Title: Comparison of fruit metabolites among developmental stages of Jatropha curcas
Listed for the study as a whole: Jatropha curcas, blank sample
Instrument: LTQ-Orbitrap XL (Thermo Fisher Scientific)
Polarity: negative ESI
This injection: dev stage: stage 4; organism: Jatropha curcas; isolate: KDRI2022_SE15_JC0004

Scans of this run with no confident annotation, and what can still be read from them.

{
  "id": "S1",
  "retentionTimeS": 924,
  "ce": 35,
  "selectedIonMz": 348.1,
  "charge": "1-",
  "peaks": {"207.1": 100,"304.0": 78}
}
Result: [M-H]- of C16H19N3O4S; probably Ampicillin, CC1(C)SC2C(NC(=O)C(N)c3ccccc3)C(=O)N2C1C(=O)O or a near isomer. This scan alone may not settle the call.
Structure candidates for C16H19N3O4S [M-H]-, most likely first: 0.16 Ampicillin, CC1(C)SC2C(NC(=O)C(N)c3ccccc3)C(=O)N2C1C(=O)O; 0.84 other

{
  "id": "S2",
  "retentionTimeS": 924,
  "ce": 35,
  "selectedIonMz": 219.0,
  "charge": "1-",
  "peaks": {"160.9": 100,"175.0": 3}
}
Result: Tentative composition C8H5Cl2O3-. This scan alone may not settle the call.

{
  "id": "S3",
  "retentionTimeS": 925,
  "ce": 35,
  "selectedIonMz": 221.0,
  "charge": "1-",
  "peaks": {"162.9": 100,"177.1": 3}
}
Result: Composition C8H5Cl2O3-; not identified further. The selected precursor is its M+2 isotope peak.

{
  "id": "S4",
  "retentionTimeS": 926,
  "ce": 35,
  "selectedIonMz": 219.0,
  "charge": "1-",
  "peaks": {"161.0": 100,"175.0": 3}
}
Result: Tentative composition C8H5Cl2O3-.

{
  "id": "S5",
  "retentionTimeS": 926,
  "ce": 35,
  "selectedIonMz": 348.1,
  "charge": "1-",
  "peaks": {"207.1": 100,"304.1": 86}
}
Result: [M-H]- of C16H19N3O4S; probably Ampicillin, CC1(C)SC2C(NC(=O)C(N)c3ccccc3)C(=O)N2C1C(=O)O or a near isomer. This scan alone may not settle the call.
Structure candidates for C16H19N3O4S [M-H]-, most likely first: 0.16 Ampicillin, CC1(C)SC2C(NC(=O)C(N)c3ccccc3)C(=O)N2C1C(=O)O; 0.84 other

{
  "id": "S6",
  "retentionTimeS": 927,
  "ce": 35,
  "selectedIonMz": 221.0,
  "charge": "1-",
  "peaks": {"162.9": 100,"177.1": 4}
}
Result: Composition C8H5Cl2O3-; not identified further. The selected precursor is its M+2 isotope peak.

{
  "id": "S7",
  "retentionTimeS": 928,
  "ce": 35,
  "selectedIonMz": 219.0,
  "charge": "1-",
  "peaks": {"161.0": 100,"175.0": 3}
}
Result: Composition C8H5Cl2O3-; not identified further.

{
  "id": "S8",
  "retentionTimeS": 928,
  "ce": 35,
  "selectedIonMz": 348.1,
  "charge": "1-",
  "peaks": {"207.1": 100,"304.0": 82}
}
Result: [M-H]- of C16H19N3O4S; probably Ampicillin, CC1(C)SC2C(NC(=O)C(N)c3ccccc3)C(=O)N2C1C(=O)O or a near isomer.
Structure candidates for C16H19N3O4S [M-H]-, most likely first: 0.11 Ampicillin, CC1(C)SC2C(NC(=O)C(N)c3ccccc3)C(=O)N2C1C(=O)O; 0.89 other

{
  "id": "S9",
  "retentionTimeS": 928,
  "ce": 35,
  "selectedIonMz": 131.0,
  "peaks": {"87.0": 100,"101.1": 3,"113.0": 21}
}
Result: Tentative composition C5H7O4-. This scan alone may not settle the call.

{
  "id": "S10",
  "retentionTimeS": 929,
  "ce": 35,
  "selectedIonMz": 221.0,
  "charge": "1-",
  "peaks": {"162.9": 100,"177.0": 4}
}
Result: Tentative composition C8H5Cl2O3-. The selected precursor is its M+2 isotope peak.

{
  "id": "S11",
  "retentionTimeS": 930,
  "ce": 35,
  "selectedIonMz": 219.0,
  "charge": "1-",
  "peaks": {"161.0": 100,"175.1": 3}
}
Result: Composition C8H5Cl2O3-; not identified further. This scan alone may not settle the call.

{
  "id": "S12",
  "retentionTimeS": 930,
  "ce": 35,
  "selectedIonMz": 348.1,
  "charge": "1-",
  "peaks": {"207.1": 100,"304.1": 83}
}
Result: Tentative composition C16H18N3O4S-. This scan alone may not settle the call.

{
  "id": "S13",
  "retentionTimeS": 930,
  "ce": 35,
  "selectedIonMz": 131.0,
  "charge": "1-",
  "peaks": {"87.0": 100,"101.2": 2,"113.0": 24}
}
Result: Composition C5H7O4-; not identified further. This scan alone may not settle the call.

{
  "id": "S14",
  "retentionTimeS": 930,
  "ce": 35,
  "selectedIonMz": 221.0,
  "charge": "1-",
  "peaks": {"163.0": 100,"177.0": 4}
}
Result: Composition C8H5Cl2O3-; not identified further. The selected precursor is its M+2 isotope peak.

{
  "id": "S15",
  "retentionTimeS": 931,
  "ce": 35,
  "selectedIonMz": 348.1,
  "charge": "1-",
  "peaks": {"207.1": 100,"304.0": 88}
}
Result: Tentative composition C16H18N3O4S-. This scan alone may not settle the call.
